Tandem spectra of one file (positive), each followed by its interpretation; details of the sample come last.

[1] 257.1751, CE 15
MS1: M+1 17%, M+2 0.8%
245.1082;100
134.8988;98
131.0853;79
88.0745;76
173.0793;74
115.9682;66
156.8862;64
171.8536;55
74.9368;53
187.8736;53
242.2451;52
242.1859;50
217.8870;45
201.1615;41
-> Ion formula probably C14H25O4+. This scan alone may not settle the call. Some main peaks are unassigned, so the spectrum may be mixed. Retention 7.1 min.

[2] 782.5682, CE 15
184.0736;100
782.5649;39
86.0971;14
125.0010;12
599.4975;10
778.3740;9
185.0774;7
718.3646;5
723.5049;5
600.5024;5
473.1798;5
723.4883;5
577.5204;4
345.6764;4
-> Ion formula probably C44H81NO8P+. Class: Glycerophospholipids. (p = 0.59) The spectrum may be mixed. Retention 6.5 min.
Peaks:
782.5649 precursor
577.5204 C37H69O4+
184.0736 C5H15NO4P+
125.0010 C2H6O4P+
86.0971 C5H12N+

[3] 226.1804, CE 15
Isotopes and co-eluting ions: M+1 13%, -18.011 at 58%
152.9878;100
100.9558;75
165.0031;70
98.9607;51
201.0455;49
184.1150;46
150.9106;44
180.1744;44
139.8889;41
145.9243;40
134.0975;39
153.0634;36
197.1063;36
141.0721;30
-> Ion formula probably C13H24NO2+. This scan alone may not settle the call. Some main peaks are unassigned, so the spectrum may be mixed. Retention 7.0 min.

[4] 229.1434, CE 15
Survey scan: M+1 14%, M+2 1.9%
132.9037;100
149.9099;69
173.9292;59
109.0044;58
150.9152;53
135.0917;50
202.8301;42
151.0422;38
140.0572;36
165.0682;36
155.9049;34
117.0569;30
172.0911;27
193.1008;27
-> Composition C12H21O4+; not identified further. This scan alone may not settle the call. Some main peaks are unassigned, so the spectrum may be mixed. Retention 6.3 min.

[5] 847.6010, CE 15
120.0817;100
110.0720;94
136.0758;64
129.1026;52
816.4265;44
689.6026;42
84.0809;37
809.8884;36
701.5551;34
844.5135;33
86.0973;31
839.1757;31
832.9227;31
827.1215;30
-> No annotation. The spectrum may be mixed. Retention 6.3 min.

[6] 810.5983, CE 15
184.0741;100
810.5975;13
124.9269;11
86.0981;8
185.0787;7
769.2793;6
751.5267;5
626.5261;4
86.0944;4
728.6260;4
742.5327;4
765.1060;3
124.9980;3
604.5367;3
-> Likely formula C46H84NO8P ([M+H]+, ion C46H85NO8P+). Class: Glycerophospholipids. (p = 0.94) The spectrum may be mixed. Retention 6.8 min.
Peaks:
810.5975 precursor
751.5267 C43H76O8P+ (C3H9N lost)
626.5261 C37H73NO4P+
184.0741 C5H15NO4P+

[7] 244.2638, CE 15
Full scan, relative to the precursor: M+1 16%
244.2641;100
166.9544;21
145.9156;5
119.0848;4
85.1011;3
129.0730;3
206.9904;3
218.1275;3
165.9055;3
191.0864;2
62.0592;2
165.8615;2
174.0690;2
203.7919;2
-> Ion formula probably C15H34NO+. This scan alone may not settle the call. Retention 7.4 min.

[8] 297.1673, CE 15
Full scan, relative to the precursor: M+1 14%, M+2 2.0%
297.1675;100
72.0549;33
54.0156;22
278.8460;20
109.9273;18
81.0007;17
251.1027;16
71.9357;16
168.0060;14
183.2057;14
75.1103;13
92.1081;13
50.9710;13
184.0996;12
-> Unknown. Retention 7.1 min.

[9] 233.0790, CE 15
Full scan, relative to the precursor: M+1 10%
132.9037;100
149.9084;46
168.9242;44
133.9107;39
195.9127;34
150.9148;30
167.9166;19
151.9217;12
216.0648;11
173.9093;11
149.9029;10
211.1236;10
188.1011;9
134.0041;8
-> Likely inorganic or metal-containing ion. This scan alone may not settle the call. (p = 0.78). Retention 5.5 min.

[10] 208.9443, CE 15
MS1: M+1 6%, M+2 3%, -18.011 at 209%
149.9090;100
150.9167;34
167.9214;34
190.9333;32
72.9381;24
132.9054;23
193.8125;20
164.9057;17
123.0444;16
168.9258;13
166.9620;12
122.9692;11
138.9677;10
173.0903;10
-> Likely inorganic or metal-containing ion. (p = 0.80). Retention 5.7 min.

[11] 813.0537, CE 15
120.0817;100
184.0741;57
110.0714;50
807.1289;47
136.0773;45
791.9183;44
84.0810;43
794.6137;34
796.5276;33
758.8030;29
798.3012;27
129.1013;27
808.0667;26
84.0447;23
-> No confident match or formula. The spectrum may be mixed. Retention 6.3 min.

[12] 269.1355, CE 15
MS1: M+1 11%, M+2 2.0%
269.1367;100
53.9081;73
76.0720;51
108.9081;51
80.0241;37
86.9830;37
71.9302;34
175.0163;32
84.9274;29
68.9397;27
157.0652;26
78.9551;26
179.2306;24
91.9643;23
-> Not annotated. Retention 6.3 min.

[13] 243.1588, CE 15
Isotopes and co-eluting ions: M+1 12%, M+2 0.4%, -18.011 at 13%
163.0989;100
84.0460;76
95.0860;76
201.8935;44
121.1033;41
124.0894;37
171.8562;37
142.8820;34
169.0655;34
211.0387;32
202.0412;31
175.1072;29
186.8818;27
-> Ion formula probably C13H23O4+. This scan alone may not settle the call. Some main peaks are unassigned, so the spectrum may be mixed. Retention 6.8 min.

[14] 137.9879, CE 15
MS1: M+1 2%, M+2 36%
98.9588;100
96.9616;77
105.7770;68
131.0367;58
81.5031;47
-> Likely inorganic or metal-containing ion. This scan alone may not settle the call. (p = 0.78). Retention 5.6 min.

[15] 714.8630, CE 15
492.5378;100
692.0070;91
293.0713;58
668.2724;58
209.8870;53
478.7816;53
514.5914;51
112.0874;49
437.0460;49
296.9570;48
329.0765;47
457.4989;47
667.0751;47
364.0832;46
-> Likely multiply charged ion. This ion alone may not settle the call. (p = 0.90) The spectrum may be mixed. Retention 5.8 min.

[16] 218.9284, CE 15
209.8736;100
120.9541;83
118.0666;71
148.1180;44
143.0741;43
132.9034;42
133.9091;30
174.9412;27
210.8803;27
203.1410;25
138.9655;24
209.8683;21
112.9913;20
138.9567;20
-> Unknown. Retention 5.7 min.

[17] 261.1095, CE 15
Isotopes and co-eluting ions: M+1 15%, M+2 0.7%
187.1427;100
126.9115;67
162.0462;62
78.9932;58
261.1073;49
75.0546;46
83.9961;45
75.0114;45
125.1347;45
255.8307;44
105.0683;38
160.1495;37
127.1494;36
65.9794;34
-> Not annotated. Retention 7.2 min.

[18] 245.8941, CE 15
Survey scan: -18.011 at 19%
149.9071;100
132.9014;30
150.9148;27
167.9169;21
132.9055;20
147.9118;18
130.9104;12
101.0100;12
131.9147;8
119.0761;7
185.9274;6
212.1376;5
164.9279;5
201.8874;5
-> Likely inorganic or metal-containing ion. (p = 0.80). Retention 5.6 min.

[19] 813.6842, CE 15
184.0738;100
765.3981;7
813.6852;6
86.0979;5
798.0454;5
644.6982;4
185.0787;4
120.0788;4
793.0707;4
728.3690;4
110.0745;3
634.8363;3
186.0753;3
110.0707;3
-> Probably SM 42:2;O2, C47H93N2O6P, as [M+H]+. (p = 0.76) The spectrum may be mixed. Retention 6.6 min.
Peaks:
813.6852 precursor
184.0738 C5H15NO4P+

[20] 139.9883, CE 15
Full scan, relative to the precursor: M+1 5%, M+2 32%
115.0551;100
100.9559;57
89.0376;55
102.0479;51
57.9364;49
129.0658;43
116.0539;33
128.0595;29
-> Likely inorganic or metal-containing ion. This scan alone may not settle the call. (p = 0.78). Retention 7.3 min.

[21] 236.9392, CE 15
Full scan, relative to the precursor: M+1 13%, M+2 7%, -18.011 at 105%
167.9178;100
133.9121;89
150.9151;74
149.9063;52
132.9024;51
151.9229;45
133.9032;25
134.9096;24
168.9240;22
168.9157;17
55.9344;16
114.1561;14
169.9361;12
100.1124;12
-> Likely inorganic or metal-containing ion. (p = 0.80). Retention 5.7 min.

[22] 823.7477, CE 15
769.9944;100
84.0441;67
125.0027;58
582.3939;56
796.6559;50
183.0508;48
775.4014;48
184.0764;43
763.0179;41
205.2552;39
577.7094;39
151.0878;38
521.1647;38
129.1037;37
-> No annotation. The spectrum may be mixed. Retention 6.5 min.

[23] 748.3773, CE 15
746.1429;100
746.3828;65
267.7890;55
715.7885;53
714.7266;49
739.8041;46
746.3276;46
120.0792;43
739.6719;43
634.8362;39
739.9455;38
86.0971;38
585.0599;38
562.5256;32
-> Not annotated. The spectrum may be mixed. Retention 6.0 min.

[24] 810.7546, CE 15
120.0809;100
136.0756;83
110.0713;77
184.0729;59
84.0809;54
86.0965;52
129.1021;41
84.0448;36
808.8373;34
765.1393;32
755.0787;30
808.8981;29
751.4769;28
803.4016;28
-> No confident match or formula. The spectrum may be mixed. Retention 6.2 min.

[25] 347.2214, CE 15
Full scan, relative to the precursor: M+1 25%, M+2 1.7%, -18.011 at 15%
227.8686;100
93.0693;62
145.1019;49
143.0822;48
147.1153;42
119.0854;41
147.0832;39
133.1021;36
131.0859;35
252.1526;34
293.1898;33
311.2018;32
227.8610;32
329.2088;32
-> Composition C21H31O4+; not identified further. Some main peaks are unassigned, so the spectrum may be mixed. Retention 7.0 min.

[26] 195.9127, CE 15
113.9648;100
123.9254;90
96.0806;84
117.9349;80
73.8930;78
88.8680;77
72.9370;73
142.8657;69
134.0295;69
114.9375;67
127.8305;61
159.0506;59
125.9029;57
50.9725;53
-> Likely inorganic or metal-containing ion. This scan alone may not settle the call. (p = 0.78). Retention 5.4 min.

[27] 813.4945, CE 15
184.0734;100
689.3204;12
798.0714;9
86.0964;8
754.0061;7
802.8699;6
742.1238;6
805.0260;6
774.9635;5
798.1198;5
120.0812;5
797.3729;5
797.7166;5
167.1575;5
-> Unassigned. The spectrum may be mixed. Retention 6.6 min.

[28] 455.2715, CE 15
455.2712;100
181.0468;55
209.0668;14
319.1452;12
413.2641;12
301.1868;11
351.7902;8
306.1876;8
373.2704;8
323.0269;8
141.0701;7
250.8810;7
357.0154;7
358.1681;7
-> Losses from the precursor: C2H2O to 413.2641. Retention 7.2 min.

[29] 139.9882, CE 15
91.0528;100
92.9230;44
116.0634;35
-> Likely inorganic or metal-containing ion. This scan alone may not settle the call. (p = 0.59). Retention 7.0 min.

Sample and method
Acquired on: Waters SYNAPT G2-S
